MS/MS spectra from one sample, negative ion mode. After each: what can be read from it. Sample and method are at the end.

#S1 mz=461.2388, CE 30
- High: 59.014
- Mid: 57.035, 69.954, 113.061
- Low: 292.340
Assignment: Ion formula C22H37O10-; adduct and structure open. This scan alone may not settle the call. Estimated probability 0.98. The spectrum may be mixed. It comes off at 8.0 min.
Peak formulas, by exact mass: 57.035 C3H5O-; 59.014 C2H3O2-; 113.061 C6H9O2-

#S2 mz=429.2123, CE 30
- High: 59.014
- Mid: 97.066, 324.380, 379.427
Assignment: Best ion formula, uncertain: C21H33O9-. Estimated probability 0.73. The spectrum may be mixed. It comes off at 8.0 min.
Peak formulas, by exact mass: 59.014 C2H3O2-; 97.066 C6H9O-

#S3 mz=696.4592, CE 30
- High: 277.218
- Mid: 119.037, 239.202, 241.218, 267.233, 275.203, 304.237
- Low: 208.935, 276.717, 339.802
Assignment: Ion C38H67NO8P-, likely [M-H]- of C38H68NO8P; structure open. Class: Glycerophospholipids. Estimated probability 0.87. It comes off at 8.0 min.
Peak formulas, by exact mass: 119.037 C7H5NO-•; 239.202 C15H27O2-; 241.218 C15H29O2-; 267.233 C17H31O2-; 277.218 C18H29O2-

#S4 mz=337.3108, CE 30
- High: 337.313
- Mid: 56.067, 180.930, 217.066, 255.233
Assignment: Ion C22H41O2-, likely [M-H]- of C22H42O2; structure open. It comes off at 8.0 min.

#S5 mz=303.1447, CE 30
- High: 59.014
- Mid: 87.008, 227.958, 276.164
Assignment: Best ion formula, uncertain: C14H23O7-. Estimated probability 0.88. The spectrum may be mixed. It comes off at 8.0 min.
Peak formulas, by exact mass: 59.014 C2H3O2-; 87.008 C3H3O3-

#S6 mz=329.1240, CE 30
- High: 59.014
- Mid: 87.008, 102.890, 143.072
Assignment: Best ion formula, uncertain: C15H21O8-. This scan alone may not settle the call. Estimated probability 0.85. The spectrum may be mixed. It comes off at 8.0 min.
Peak formulas, by exact mass: 59.014 C2H3O2-; 87.008 C3H3O3-; 143.072 C7H11O3-

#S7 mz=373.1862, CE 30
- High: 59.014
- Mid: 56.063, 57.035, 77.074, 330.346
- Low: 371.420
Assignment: Best ion formula, uncertain: C18H29O8-. Estimated probability 0.72. It comes off at 8.0 min.
Peak formulas, by exact mass: 57.035 C3H5O-; 59.014 C2H3O2-

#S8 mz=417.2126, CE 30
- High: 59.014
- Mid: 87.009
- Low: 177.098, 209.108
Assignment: Best ion formula, uncertain: C20H33O9-. Estimated probability 0.68. The spectrum may be mixed. It comes off at 8.0 min.
Peak formulas, by exact mass: 59.014 C2H3O2-; 87.009 C3H3O3-

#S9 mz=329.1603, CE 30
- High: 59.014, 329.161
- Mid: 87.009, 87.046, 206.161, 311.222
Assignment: Best ion formula, uncertain: C16H25O7-. Estimated probability 0.67. The spectrum may be mixed. It comes off at 8.0 min.
Peak formulas, by exact mass: 59.014 C2H3O2-; 87.009 C3H3O3-; 87.046 C4H7O2-; 329.161 C16H25O7- (precursor)

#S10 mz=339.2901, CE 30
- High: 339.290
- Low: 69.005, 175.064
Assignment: Best ion formula, uncertain: C21H39O3-. This scan alone may not settle the call. The spectrum may be mixed. It comes off at 8.0 min.

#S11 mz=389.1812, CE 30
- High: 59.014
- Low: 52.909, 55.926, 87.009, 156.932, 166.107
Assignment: Best ion formula, uncertain: C18H29O9-. Estimated probability 0.82. The spectrum may be mixed. It comes off at 8.0 min.
Peak formulas, by exact mass: 59.014 C2H3O2-; 87.009 C3H3O3-

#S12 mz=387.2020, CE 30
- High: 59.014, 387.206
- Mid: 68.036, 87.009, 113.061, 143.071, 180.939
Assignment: Ranked ion formulas (unconfirmed): C19H31O8-, score 0.89. Assuming C19H31O8-: peaks explained: 143.071 C7H11O3-, 113.061 C6H9O2-, 87.009 C3H3O3-, 59.014 C2H3O2-. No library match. The spectrum may be mixed. It comes off at 8.0 min.

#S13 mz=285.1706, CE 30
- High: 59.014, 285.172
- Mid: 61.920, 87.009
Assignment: Best ion formula, uncertain: C15H25O5-. Estimated probability 0.88. The spectrum may be mixed. It comes off at 8.0 min.
Peak formulas, by exact mass: 59.014 C2H3O2-; 87.009 C3H3O3-; 285.172 C15H25O5- (precursor)

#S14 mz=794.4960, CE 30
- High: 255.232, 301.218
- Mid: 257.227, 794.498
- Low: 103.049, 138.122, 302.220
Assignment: Best ion formula, uncertain: C43H73NO10P-. Class: Glycerophospholipids. Estimated probability 0.83. It comes off at 8.0 min.
Peak formulas, by exact mass: 257.227 C19H29-; 301.218 C20H29O2-; 794.498 C43H73NO10P- (precursor)

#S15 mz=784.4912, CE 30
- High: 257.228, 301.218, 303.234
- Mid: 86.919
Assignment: Tentatively the lipid PE 40:9 (C45H72NO8P, [M-H]-). Estimated probability 0.51. It comes off at 8.0 min.
Peak formulas, by exact mass: 301.218 C20H29O2-; 303.234 C20H31O2-

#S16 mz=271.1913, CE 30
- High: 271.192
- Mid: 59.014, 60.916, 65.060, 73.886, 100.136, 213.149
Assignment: Best ion formula, uncertain: C15H27O4-. The spectrum may be mixed. It comes off at 8.0 min.

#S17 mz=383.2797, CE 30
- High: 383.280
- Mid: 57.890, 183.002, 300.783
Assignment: Best ion formula, uncertain: C22H39O5-. This scan alone may not settle the call. The spectrum may be mixed. It comes off at 8.0 min.

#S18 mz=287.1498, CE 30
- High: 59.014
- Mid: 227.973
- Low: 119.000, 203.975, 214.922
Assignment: Best ion formula, uncertain: C14H23O6-. Estimated probability 0.57. The spectrum may be mixed. It comes off at 8.0 min.
Peak formulas, by exact mass: 59.014 C2H3O2-

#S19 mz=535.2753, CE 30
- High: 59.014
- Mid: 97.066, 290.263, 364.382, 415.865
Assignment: Best ion formula, uncertain: C25H43O12-. This ion alone may not settle the call. Estimated probability 0.68. It comes off at 8.0 min.
Peak formulas, by exact mass: 59.014 C2H3O2-; 97.066 C6H9O-

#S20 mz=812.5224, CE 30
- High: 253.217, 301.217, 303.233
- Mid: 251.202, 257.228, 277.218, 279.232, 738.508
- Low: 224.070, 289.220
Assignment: Ion C47H75NO8P-, likely [M-H]- of C47H76NO8P; structure open. Class: Glycerophospholipids. Estimated probability 0.97. It comes off at 8.0 min.
Candidates for C47H76NO8P [M-H]-, with the chance of each: CCC=CCC=CCC=CCC=CCC=CCCCC(=O)OC(COC(=O)CCCCCCC=CCC=CCC=CCC=CCC)COP(=O)(O)OCCN(C)C 0.26; CCC=CCC=CCC=CCC=CCC=CCC=CCCC(=O)OCC(COP(=O)(O)OCCN(C)C)OC(=O)CCCCCCCC=CCC=CCC=CCC 0.05; PE-NMe2(18:3(6Z,9Z,12Z)/22:6(4Z,7Z,10Z,13Z,16Z,19Z)), CCC=CCC=CCC=CCC=CCC=CCC=CCCC(=O)OC(COC(=O)CCCCC=CCC=CCC=CCCCCC)COP(=O)(O)OCCN(C)C 0.05; something else 0.64
Peak formulas, by exact mass: 224.070 C7H15NO5P-; 251.202 C16H27O2-; 253.217 C16H29O2-; 277.218 C18H29O2-; 279.232 C18H31O2-; 301.217 C20H29O2-; 303.233 C20H31O2-

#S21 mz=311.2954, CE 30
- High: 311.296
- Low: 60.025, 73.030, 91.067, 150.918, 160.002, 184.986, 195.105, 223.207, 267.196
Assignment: Best ion formula, uncertain: C20H39O2-. Possibly formed in the source. The spectrum may be mixed. It comes off at 8.0 min.

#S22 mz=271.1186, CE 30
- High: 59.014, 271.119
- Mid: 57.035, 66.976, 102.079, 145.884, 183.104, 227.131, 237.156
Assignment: Ion formula C13H19O6-; adduct and structure open. This scan alone may not settle the call. It comes off at 8.0 min.

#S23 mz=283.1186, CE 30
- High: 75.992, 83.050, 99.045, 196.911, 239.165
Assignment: Ion formula C14H19O6-; adduct and structure open. This scan alone may not settle the call. The spectrum may be mixed. It comes off at 8.0 min.

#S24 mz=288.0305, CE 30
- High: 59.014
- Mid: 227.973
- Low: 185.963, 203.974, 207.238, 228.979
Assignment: Ranked ion formulas (unconfirmed): C11H12Cl2N3O2-, score 0.52. If right, neutral C11H13Cl2N3O2, [M-H]-. Assuming C11H12Cl2N3O2-: assigned ions: 227.973 C8H4Cl2N3O-, 203.974 C6H4Cl2N3O-, 185.963 C6H2Cl2N3-, 59.014 C2H3O2-. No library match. The spectrum may be mixed. It comes off at 8.0 min.

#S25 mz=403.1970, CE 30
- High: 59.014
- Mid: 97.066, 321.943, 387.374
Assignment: Best ion formula, uncertain: C19H31O9-. Estimated probability 0.85. The spectrum may be mixed. It comes off at 8.0 min.
Peak formulas, by exact mass: 59.014 C2H3O2-; 97.066 C6H9O-

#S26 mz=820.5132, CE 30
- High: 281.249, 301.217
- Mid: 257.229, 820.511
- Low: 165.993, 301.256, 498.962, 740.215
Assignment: Ion C45H75NO10P-, likely [M-H]- of C45H76NO10P; structure open. Class: Glycerophospholipids. Estimated probability 0.73. It comes off at 8.0 min.
Peak formulas, by exact mass: 281.249 C18H33O2-; 301.217 C20H29O2-; 820.511 C45H75NO10P- (precursor)

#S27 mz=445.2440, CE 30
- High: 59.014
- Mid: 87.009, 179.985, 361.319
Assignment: Best ion formula, uncertain: C22H37O9-. This scan alone may not settle the call. Estimated probability 0.89. The spectrum may be mixed. It comes off at 8.0 min.
Peak formulas, by exact mass: 59.014 C2H3O2-; 87.009 C3H3O3-

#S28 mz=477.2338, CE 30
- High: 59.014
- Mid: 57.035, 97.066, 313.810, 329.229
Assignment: Ion formula C22H37O11-; adduct and structure open. This scan alone may not settle the call. Estimated probability 0.94. The spectrum may be mixed. It comes off at 8.0 min.
Peak formulas, by exact mass: 57.035 C3H5O-; 59.014 C2H3O2-; 97.066 C6H9O-

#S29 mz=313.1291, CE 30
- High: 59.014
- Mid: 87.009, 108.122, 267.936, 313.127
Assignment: Best ion formula, uncertain: C15H21O7-. Estimated probability 0.73. The spectrum may be mixed. It comes off at 8.0 min.
Peak formulas, by exact mass: 59.014 C2H3O2-; 87.009 C3H3O3-; 313.127 C15H21O7- (precursor)

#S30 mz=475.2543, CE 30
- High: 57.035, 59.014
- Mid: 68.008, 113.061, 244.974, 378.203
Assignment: Best ion formula, uncertain: C23H39O10-. This scan alone may not settle the call. Estimated probability 0.74. It comes off at 8.0 min.
Peak formulas, by exact mass: 57.035 C3H5O-; 59.014 C2H3O2-; 113.061 C6H9O2-

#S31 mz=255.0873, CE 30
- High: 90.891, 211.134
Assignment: Ion formula C12H15O6-; adduct and structure open. This scan alone may not settle the call. The spectrum may be mixed. It comes off at 8.0 min.

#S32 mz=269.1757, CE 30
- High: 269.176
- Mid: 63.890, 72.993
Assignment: Best ion formula, uncertain: C15H25O4-. This scan alone may not settle the call. The spectrum may be mixed. It comes off at 8.0 min.

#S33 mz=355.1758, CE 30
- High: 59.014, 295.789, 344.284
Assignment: Best ion formula, uncertain: C18H27O7-. The spectrum may be mixed. It comes off at 8.0 min.

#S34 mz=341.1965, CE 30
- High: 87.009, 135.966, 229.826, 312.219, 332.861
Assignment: Best ion formula, uncertain: C18H29O6-. This scan alone may not settle the call. Some main peaks are unassigned, so the spectrum may be mixed. The spectrum may be mixed. It comes off at 8.0 min.

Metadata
Source: Caenorhabditis elegans
Acquired on: Thermo Orbitrap ID-X Tribrid
Run details: method: negative mode lipidomics, C18; medium: NGM plates with OP50, 51 mM NaCl; genotype: wild type; material: whole worms (day 1 adults); time: day 1 adult; sample source: C.Elegans tissue
Project: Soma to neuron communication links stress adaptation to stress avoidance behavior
